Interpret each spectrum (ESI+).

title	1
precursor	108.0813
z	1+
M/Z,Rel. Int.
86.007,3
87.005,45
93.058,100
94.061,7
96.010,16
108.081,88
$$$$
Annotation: [M+H]+ of C7H9N; probably N-Methylaniline, CNc1ccccc1 or a near isomer. Likely class: Organonitrogen compounds. Retention time: 232 s.
Peak assignments: 93.058 = C6H7N+• | 108.081 = precursor
Ranked candidates for C7H9N [M+H]+: N-Methylaniline, CNc1ccccc1 (23%) | none of these (77%)

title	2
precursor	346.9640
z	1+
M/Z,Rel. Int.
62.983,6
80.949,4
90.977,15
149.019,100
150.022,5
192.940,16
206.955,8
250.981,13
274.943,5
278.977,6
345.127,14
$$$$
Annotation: Likely inorganic or metal-containing ion. Retention time: 232 s.

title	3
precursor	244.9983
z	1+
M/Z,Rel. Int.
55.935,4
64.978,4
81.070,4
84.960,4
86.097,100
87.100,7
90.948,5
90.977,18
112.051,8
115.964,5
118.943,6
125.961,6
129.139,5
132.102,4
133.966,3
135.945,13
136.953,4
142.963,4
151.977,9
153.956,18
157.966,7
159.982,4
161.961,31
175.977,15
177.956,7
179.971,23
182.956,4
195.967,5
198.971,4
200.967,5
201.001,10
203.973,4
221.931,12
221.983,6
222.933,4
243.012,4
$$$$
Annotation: Likely inorganic or metal-containing ion. Retention time: 232 s.

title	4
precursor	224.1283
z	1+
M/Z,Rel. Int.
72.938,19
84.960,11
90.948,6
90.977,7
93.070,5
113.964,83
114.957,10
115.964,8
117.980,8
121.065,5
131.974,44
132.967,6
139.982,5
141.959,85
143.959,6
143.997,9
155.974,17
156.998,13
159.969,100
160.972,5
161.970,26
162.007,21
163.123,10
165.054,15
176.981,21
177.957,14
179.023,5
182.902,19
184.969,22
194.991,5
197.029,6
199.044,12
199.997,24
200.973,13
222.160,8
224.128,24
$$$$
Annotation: Ion formula probably C12H18NO3+. The call may need more than this one scan. Much of the strong signal is not assigned to this ion. Retention time: 232 s.

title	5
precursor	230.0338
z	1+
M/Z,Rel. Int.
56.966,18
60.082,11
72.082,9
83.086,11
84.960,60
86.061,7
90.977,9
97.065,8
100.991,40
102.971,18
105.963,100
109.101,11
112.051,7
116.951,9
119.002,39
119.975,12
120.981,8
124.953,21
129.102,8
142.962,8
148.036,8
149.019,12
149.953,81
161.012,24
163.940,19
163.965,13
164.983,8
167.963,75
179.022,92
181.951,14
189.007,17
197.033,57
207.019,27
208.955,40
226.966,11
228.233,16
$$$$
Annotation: Neutral losses: C5H7NO3 to 100.991. By mass alone: 97.065 C6H9O+, 86.061 C4H8NO+. Formula: undetermined. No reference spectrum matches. Retention time: 232 s.

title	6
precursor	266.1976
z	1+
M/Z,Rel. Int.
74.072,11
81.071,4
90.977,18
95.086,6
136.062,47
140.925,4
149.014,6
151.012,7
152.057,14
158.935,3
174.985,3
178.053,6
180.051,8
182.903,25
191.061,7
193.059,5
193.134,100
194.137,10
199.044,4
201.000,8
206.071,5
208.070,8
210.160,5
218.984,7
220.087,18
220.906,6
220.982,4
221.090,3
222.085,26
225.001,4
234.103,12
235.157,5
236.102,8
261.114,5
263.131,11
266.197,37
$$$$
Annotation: By mass alone: 136.062 C5H6N5+. Commonly read as 136.062 (protonated adenine), though other structures fit. Formula: undetermined. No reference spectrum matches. Retention time: 233 s.

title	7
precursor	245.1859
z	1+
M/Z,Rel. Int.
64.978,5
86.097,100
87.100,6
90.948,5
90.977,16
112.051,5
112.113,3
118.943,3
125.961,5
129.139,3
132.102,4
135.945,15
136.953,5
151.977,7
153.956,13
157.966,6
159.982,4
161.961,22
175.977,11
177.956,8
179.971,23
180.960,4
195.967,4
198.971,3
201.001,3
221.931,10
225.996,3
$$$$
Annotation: Tentatively Leucylleucine, CC(C)CC(N)C(=O)NC(CC(C)C)C(=O)O or a related isomer (C12H24N2O3, [M+H]+). Much of the strong signal is not assigned to this ion. Retention time: 233 s.

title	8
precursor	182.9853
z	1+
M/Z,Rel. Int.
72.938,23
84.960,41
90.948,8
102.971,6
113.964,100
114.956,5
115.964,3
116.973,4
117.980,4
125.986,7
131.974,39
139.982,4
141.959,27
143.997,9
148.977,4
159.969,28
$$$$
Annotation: Likely inorganic or metal-containing ion. Retention time: 234 s.

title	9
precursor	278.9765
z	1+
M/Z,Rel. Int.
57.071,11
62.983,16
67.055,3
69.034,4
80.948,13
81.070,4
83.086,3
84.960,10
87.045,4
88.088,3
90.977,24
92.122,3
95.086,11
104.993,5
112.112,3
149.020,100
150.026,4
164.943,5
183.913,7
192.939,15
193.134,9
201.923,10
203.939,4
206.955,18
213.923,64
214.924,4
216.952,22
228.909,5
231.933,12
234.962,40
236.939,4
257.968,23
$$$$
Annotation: Likely inorganic or metal-containing ion. Retention time: 234 s.

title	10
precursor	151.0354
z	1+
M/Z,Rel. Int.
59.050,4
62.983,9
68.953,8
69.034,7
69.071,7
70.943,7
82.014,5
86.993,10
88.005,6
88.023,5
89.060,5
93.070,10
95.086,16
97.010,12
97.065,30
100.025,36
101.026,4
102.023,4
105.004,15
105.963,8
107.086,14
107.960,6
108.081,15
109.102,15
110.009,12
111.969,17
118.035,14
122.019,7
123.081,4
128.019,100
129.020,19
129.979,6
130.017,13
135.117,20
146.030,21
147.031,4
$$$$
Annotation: Formula: undetermined. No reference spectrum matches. Retention time: 235 s.

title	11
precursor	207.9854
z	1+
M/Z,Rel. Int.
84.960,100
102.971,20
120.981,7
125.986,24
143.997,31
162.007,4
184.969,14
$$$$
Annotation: Likely inorganic or metal-containing ion. Retention time: 236 s.

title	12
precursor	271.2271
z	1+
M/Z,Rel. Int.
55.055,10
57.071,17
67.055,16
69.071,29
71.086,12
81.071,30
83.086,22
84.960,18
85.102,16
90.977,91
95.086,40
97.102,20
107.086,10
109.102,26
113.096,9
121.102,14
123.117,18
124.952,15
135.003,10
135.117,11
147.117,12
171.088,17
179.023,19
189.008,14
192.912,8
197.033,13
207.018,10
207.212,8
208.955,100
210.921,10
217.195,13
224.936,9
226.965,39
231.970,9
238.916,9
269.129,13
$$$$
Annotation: Ion formula probably C16H31O3+. Much of the strong signal is not assigned to this ion. Retention time: 236 s.

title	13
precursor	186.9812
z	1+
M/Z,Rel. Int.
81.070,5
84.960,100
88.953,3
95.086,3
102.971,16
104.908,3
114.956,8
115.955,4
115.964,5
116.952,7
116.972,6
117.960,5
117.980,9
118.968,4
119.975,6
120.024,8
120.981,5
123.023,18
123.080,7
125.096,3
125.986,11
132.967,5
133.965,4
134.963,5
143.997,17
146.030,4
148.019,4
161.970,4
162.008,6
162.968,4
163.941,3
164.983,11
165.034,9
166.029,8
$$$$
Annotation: Likely inorganic or metal-containing ion. Retention time: 236 s.

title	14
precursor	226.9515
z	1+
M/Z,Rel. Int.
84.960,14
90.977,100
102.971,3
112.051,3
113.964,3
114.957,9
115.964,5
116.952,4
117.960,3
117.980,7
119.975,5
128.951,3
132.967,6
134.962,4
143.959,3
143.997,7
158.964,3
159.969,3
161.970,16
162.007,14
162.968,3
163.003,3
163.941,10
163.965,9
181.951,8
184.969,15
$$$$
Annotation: Likely inorganic or metal-containing ion. Retention time: 238 s.

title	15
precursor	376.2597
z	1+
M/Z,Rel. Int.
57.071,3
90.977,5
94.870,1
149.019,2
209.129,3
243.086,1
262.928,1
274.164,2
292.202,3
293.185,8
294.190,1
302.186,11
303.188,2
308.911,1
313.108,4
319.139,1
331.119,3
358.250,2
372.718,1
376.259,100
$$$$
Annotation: Ion formula probably C21H34N3O3+. The call may need more than this one scan. Retention time: 238 s.

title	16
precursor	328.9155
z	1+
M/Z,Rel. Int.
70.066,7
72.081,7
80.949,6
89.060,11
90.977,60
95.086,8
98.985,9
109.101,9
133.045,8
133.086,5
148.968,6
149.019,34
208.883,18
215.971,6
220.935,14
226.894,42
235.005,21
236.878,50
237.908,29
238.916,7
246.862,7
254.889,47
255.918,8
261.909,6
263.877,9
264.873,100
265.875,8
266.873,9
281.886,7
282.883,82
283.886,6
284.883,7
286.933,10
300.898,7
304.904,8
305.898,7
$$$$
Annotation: Likely inorganic or metal-containing ion. Retention time: 239 s.

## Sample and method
Sample origin: Streptomyces nojiriensis
MS platform: Q Exactive HF
Study design: Test upload of LC-MS data from Streptomyces nojiriensis, strain JCM3382, with three runs that appear to be replicates.
Strain: JCM3382
Data set: Test upload 20210730 test Data set
